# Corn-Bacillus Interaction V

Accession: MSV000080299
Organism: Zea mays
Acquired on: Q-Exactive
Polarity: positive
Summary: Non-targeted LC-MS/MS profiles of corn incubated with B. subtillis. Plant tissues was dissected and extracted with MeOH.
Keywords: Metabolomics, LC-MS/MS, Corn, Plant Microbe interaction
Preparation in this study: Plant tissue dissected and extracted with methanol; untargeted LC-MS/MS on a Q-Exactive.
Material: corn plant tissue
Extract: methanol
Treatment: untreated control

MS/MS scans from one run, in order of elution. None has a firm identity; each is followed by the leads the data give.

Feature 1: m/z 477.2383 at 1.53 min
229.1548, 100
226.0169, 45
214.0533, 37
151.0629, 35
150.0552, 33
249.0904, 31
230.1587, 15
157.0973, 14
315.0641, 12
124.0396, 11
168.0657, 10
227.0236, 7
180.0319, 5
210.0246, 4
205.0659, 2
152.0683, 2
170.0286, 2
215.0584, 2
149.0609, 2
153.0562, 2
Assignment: Ion C20H37N4O7S+, likely [M+H]+ of C20H36N4O7S; structure open.
Possible structures for C20H36N4O7S [M+H]+ (probability): 0.08 CCC(C)C(NC(=O)C1CCCN1C(=O)C(CCS(C)=O)NC(=O)C(N)C(C)O)C(=O)O (in silico); 0.03 CC(C)CC(NC(=O)C1CCCN1C(=O)C(CCS(C)=O)NC(=O)C(N)C(C)O)C(=O)O (in silico); 0.89 other
Fragment ions: 229.1548 C11H21N2O3+; 226.0169 C9H8NO4S+; 214.0533 C9H12NO3S+; 168.0657 C8H10NO3+; 157.0973 C7H13N2O2+; 151.0629 C8H9NO2+•; 150.0552 C8H8NO2+; 124.0396 C6H6NO2+

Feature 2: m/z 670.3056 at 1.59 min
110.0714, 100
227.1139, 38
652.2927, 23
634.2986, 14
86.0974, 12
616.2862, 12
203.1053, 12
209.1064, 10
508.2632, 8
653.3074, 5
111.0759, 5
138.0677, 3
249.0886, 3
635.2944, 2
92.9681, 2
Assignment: Mass differences fit H2O to 652.2927. Small ions: 110.0714 C5H8N3+. Possible markers: 110.0714 (histidine immonium).

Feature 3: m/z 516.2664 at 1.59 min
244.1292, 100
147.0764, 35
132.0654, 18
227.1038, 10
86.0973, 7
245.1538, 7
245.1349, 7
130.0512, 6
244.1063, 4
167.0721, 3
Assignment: Ion formula probably C22H38N5O9+.
Fragment ions: 245.1538 C16H21O2+; 244.1292 C10H18N3O4+; 227.1038 C10H15N2O4+; 147.0764 C5H11N2O3+; 132.0654 C5H10NO3+; 86.0973 C5H12N+

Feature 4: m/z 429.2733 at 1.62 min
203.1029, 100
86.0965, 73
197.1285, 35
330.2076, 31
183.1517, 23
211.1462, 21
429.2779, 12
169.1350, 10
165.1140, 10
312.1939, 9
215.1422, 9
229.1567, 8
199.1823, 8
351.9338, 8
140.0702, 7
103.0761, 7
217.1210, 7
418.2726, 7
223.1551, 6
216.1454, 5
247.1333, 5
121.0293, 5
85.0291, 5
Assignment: Ion formula probably C20H37N4O6+.
Fragment ions: 203.1029 C8H15N2O4+; 197.1285 C10H17N2O2+; 165.1140 C8H13N4+; 140.0702 C7H10NO2+; 121.0293 C7H5O2+; 103.0761 C5H11O2+; 86.0965 C5H12N+; 85.0291 C4H5O2+

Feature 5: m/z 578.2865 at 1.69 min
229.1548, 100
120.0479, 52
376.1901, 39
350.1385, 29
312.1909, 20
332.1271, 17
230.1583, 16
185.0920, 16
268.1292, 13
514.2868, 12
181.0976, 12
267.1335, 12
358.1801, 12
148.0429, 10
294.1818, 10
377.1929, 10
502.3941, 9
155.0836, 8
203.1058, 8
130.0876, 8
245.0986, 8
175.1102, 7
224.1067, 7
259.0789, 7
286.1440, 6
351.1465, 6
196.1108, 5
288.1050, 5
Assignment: Ion formula probably C24H44N5O9S+.
Fragment ions: 514.2868 C23H40N5O8+ (CH4OS lost); 376.1901 C16H30N3O5S+; 358.1801 C16H28N3O4S+; 351.1465 C15H27O7S+; 350.1385 C13H24N3O6S+; 332.1271 C13H22N3O5S+; 294.1818 C15H24N3O3+; 268.1292 C12H18N3O4+; 267.1335 C13H19N2O4+; 259.0789 C15H15O2S+; 229.1548 C11H21N2O3+; 196.1108 C6H18N3O2S+; 185.0920 C8H13N2O3+; 181.0976 C9H13N2O2+; 148.0429 C5H10NO2S+; 120.0479 C4H10NOS+

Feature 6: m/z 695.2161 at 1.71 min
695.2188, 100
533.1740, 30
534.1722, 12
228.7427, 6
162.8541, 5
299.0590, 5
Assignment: Ion C30H40NaO17+, likely [M+Na]+ of C30H40O17; structure open. A better scan would help confirm this.
Fragment ions: 695.2188 precursor; 533.1740 C19H33O17+; 299.0590 C7H16NaO11+

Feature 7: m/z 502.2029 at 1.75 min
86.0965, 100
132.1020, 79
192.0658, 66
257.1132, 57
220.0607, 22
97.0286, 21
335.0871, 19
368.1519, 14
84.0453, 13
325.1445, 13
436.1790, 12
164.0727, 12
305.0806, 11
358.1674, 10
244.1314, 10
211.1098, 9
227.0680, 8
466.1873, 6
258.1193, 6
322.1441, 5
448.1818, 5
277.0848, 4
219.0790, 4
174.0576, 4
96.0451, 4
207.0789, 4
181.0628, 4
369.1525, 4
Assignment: Small ions: 132.1020 C6H14NO2+, 97.0286 C5H5O2+, 86.0965 C5H12N+. Possible markers: 86.0965 (leucine or isoleucine immonium).

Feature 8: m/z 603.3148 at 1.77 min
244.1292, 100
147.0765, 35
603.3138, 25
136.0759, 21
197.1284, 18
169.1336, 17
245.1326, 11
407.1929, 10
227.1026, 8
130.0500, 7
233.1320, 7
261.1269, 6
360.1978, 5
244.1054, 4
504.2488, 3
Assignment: Likely CC(C)C(N)C(=O)N1CCCC1C(=O)NC(Cc1ccc(O)cc1)C(=O)N1CCCC1C(=O)NC(CCC(N)=O)C(=O)O or a close isomer (C29H42N6O8, [M+H]+). Class: Polypeptides.
Possible structures for C29H42N6O8 [M+H]+ (probability): 0.78 CC(C)C(N)C(=O)N1CCCC1C(=O)NC(Cc1ccc(O)cc1)C(=O)N1CCCC1C(=O)NC(CCC(N)=O)C(=O)O; 0.22 other
Fragment ions: 603.3138 precursor; 407.1929 C19H27N4O6+; 360.1978 C24H26NO2+; 261.1269 C19H17O+; 244.1292 C10H18N3O4+; 233.1320 C18H17+; 227.1026 C10H15N2O4+; 197.1284 C10H17N2O2+; 169.1336 C9H17N2O+; 147.0765 C5H11N2O3+; 136.0759 C8H10NO+; 130.0500 C5H8NO3+

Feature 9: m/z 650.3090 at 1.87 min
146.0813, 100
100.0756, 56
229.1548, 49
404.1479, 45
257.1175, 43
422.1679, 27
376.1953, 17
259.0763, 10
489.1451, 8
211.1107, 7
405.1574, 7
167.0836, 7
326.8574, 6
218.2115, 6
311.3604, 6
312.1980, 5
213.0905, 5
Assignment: Ranked ion formulas (unconfirmed): C30H49N3NaO9S+, score 0.11. Small ions: 146.0813 C6H12NO3+.

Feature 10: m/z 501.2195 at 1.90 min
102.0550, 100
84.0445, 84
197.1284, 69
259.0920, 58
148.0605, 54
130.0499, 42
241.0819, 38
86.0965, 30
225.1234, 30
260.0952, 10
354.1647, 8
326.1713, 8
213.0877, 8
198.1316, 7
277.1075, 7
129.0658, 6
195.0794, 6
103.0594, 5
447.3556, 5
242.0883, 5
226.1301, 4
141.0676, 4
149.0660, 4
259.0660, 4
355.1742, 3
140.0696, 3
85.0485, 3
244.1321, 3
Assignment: Ion C21H33N4O10+, likely [M+H]+ of C21H32N4O10; structure open.
Possible structures for C21H32N4O10 [M+H]+ (probability): 0.13 CC(C)CC(NC(=O)C1CCC(=O)N1)C(=O)NC(CCC(=O)O)C(=O)NC(CCC(=O)O)C(=O)O (in silico); 0.05 CCC(C)C(NC(=O)C1CCC(=O)N1)C(=O)NC(CCC(=O)O)C(=O)NC(CCC(=O)O)C(=O)O (in silico); 0.82 other
Fragment ions: 354.1647 C16H24N3O6+; 326.1713 C15H24N3O5+; 277.1075 C15H17O5+; 259.0920 C10H15N2O6+; 242.0883 C7H16NO8+; 241.0819 C10H13N2O5+; 225.1234 C11H17N2O3+; 213.0877 C9H13N2O4+; 197.1284 C10H17N2O2+; 148.0605 C5H10NO4+; 130.0499 C5H8NO3+; 129.0658 C5H9N2O2+; 102.0550 C4H8NO2+; 86.0965 C5H12N+; 84.0445 C4H6NO+

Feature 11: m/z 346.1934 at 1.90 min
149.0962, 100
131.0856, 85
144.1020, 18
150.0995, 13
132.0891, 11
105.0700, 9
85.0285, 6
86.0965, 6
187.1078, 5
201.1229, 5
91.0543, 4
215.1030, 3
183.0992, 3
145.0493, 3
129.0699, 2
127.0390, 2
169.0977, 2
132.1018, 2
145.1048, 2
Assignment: Ranked ion formulas (unconfirmed): C19H25FN3O2+, score 0.11. Small ions: 149.0962 C10H13O+, 144.1020 C7H14NO2+, 131.0856 C10H11+, 105.0700 C8H9+, 86.0965 C5H12N+, 85.0285 C4H5O2+.

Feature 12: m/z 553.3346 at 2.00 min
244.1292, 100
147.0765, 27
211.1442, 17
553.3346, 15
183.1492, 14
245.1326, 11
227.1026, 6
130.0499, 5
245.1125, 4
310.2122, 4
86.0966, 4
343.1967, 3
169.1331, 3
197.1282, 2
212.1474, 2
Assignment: Tentatively CC(C)CC(N)C(=O)N1CCCC1C(=O)NC(C(=O)N1CCCC1C(=O)NC(CCC(N)=O)C(=O)O)C(C)C or a related isomer (C26H44N6O7, [M+H]+).
Possible structures for C26H44N6O7 [M+H]+ (probability): 0.54 CC(C)CC(N)C(=O)N1CCCC1C(=O)NC(C(=O)N1CCCC1C(=O)NC(CCC(N)=O)C(=O)O)C(C)C; 0.07 CCC(C)C(N)C(=O)N1CCCC1C(=O)NC(C(=O)N1CCCC1C(=O)NC(CCC(N)=O)C(=O)O)C(C)C (in silico); 0.39 other
Fragment ions: 553.3346 precursor; 310.2122 C16H28N3O3+; 245.1125 C10H17N2O5+; 244.1292 C10H18N3O4+; 227.1026 C10H15N2O4+; 211.1442 C11H19N2O2+; 183.1492 C10H19N2O+; 147.0765 C5H11N2O3+; 130.0499 C5H8NO3+

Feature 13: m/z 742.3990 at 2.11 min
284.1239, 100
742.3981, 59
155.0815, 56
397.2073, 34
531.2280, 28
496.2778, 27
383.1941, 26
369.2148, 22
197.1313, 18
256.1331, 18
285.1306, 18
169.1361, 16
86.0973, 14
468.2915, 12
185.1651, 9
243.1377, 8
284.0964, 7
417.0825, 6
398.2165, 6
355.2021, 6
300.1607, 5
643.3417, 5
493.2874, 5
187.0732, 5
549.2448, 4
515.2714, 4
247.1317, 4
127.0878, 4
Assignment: Tentatively CCC(C)C(NC(=O)C(CCC(=O)O)NC(=O)CNC(=O)C1CCCN1C(=O)C(N)C(C)C)C(=O)NC(C(=O)NC(CCC(=O)O)C(=O)O)C(C)C or a related isomer (C33H55N7O12, [M+H]+).
Possible structures for C33H55N7O12 [M+H]+ (probability): 0.52 CCC(C)C(NC(=O)C(CCC(=O)O)NC(=O)CNC(=O)C1CCCN1C(=O)C(N)C(C)C)C(=O)NC(C(=O)NC(CCC(=O)O)C(=O)O)C(C)C; 0.03 CC(C)CC(NC(=O)C(CCC(=O)O)NC(=O)CNC(=O)C1CCCN1C(=O)C(N)C(C)C)C(=O)NC(C(=O)NC(CCC(=O)O)C(=O)O)C(C)C (in silico); 0.45 other
Fragment ions: 742.3981 precursor; 549.2448 C27H37N2O10+; 531.2280 C22H35N4O11+; 515.2714 C23H39N4O9+; 493.2874 C21H41N4O9+; 355.2021 C21H27N2O3+; 300.1607 C18H22NO3+; 284.1239 C12H18N3O5+; 256.1331 C16H18NO2+; 243.1377 C16H19O2+; 187.0732 C8H7N6+; 185.1651 C10H21N2O+; 155.0815 C7H11N2O2+; 86.0973 C5H12N+

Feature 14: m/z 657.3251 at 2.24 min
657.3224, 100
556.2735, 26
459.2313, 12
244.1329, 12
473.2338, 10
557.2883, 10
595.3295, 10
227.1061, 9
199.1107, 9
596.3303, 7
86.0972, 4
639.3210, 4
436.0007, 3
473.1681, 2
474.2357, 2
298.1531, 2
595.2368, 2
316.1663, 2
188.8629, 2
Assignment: Ion C30H46N6NaO9+, likely [M+Na]+ of C30H46N6O9; structure open. A better scan would help confirm this.
Possible structures for C30H46N6O9 [M+Na]+ (probability): 0.09 CC(C)CC(NC(=O)C1CCCN1C(=O)C1CCC(=O)N1)C(=O)N1CCCC1C(=O)N1CCCC1C(=O)NC(C(=O)O)C(C)O (in silico); 0.05 CCC(C)C(NC(=O)C1CCCN1C(=O)C1CCC(=O)N1)C(=O)N1CCCC1C(=O)N1CCCC1C(=O)NC(C(=O)O)C(C)O (in silico); 0.86 other
Fragment ions: 657.3224 precursor; 557.2883 C22H42N6NaO9+; 556.2735 C26H39N5NaO7+; 473.1681 C22H25N4O8+; 298.1531 C15H21N3NaO2+; 244.1329 C15H18NO2+; 227.1061 C15H15O2+; 199.1107 C12H13N3+•; 86.0972 C5H12N+

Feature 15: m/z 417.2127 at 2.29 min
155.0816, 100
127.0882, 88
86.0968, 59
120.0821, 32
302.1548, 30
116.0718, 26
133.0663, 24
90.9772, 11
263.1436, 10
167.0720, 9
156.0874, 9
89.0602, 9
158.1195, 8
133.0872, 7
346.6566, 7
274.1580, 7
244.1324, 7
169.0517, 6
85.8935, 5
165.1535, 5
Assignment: Small ions: 155.0816 C7H11N2O2+, 89.0602 C4H9O2+, 86.0968 C5H12N+. Possible markers: 86.0968 (leucine or isoleucine immonium).

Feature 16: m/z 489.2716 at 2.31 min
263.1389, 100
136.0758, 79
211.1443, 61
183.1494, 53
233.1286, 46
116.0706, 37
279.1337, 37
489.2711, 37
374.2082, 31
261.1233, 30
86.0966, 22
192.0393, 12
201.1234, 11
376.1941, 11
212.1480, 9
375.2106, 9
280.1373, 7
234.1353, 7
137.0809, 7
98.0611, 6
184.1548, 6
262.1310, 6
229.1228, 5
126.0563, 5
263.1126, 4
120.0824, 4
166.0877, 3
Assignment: Small ions: 136.0758 C8H10NO+, 116.0706 C5H10NO2+, 86.0966 C5H12N+. Possible markers: 136.0758 (tyrosine immonium), 86.0966 (leucine or isoleucine immonium).

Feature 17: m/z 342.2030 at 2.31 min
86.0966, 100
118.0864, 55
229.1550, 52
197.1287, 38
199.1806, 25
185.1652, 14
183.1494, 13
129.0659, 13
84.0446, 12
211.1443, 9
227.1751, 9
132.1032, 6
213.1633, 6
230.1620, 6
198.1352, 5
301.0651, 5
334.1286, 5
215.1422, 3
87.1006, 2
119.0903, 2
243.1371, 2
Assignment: Ion formula probably C16H28N3O5+.
Fragment ions: 229.1550 C11H21N2O3+; 227.1751 C12H23N2O2+; 211.1443 C11H19N2O2+; 199.1806 C11H23N2O+; 197.1287 C10H17N2O2+; 185.1652 C10H21N2O+; 183.1494 C10H19N2O+; 129.0659 C5H9N2O2+; 118.0864 C5H12NO2+; 86.0966 C5H12N+; 84.0446 C4H6NO+

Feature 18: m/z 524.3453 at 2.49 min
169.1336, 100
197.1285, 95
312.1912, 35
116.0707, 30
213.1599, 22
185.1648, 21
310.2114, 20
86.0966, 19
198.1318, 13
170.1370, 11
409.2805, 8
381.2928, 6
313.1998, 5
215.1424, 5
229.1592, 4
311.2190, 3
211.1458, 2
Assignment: Tentatively CC(C)CC(NC(=O)C(N)C(C)C)C(=O)N1CCCC1C(=O)NC(C(=O)N1CCCC1C(=O)O)C(C)C or a related isomer (C26H45N5O6, [M+H]+).
Possible structures for C26H45N5O6 [M+H]+ (probability): 0.58 CC(C)CC(NC(=O)C(N)C(C)C)C(=O)N1CCCC1C(=O)NC(C(=O)N1CCCC1C(=O)O)C(C)C; 0.03 CCC(C)C(NC(=O)C(N)C(C)C)C(=O)N1CCCC1C(=O)NC(C(=O)N1CCCC1C(=O)O)C(C)C (in silico); 0.39 other
Fragment ions: 409.2805 C21H37N4O4+; 312.1912 C15H26N3O4+; 310.2114 C16H28N3O3+; 215.1424 C15H19O+; 213.1599 C11H21N2O2+; 197.1285 C10H17N2O2+; 185.1648 C10H21N2O+; 169.1336 C9H17N2O+; 116.0707 C5H10NO2+; 86.0966 C5H12N+

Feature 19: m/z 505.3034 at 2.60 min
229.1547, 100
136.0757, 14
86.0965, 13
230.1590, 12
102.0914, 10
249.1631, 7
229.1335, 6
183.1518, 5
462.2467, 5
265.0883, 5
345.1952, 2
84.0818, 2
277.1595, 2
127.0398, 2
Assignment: Tentatively CCC(C)C(NC(=O)C1CCCN1C(=O)C(NC(=O)C(N)Cc1ccc(O)cc1)C(C)CC)C(=O)O or a related isomer (C26H40N4O6, [M+H]+).
Possible structures for C26H40N4O6 [M+H]+ (probability): 0.38 CCC(C)C(NC(=O)C1CCCN1C(=O)C(NC(=O)C(N)Cc1ccc(O)cc1)C(C)CC)C(=O)O; 0.03 CCC(C)C(NC(=O)C1CCCN1C(=O)C(CC(C)C)NC(=O)C(N)Cc1ccc(O)cc1)C(=O)O (in silico); 0.03 CCC(C)C(NC(=O)C(N)Cc1ccc(O)cc1)C(=O)N1CCCC1C(=O)NC(CC(C)C)C(=O)O (in silico); 0.56 other
Fragment ions: 249.1631 C19H21+; 229.1547 C11H21N2O3+; 229.1335 C14H17N2O+; 136.0757 C8H10NO+; 102.0914 C5H12NO+; 86.0965 C5H12N+
